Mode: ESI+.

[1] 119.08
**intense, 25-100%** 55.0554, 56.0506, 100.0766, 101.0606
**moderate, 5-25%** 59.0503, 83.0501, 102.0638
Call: Unassigned. Elutes at 12.2 min.

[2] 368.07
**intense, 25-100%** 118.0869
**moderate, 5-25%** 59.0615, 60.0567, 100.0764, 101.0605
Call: Low-mass fragments fit 118.0869 C5H12NO2+, 101.0605 C5H9O2+, 100.0764 C5H10NO+. Elutes at 12.2 min.

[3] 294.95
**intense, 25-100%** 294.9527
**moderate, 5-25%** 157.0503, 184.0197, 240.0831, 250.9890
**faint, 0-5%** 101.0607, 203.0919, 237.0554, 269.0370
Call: Unknown. Elutes at 12.4 min.

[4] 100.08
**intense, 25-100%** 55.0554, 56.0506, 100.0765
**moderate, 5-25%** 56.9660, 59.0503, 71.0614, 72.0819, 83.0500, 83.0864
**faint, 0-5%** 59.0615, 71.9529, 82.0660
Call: No confident match or formula. Elutes at 12.4 min.

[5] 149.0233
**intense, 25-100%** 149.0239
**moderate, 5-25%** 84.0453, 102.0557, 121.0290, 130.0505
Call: Low-mass fragments fit 102.0557 C4H8NO2+, 84.0453 C4H6NO+. Elutes at 13.7 min.

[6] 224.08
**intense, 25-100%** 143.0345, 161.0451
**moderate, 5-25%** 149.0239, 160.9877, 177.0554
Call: No annotation. Elutes at 14.0 min.

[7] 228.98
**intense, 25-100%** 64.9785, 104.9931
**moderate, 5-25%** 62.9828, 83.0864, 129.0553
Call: Unassigned. Elutes at 15.5 min.

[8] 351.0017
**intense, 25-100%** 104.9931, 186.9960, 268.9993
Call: Likely salt cluster ion: C8H12O8Na5+. Elutes at 15.7 min.

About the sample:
Acquired on: Q Exactive
Preparation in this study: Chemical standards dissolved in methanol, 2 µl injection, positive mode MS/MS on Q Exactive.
Run type: standard
Material: chemical standards of root exudate compounds
Extract: methanol
Method: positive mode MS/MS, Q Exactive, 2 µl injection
Data set: Library of exudate compounds
Repository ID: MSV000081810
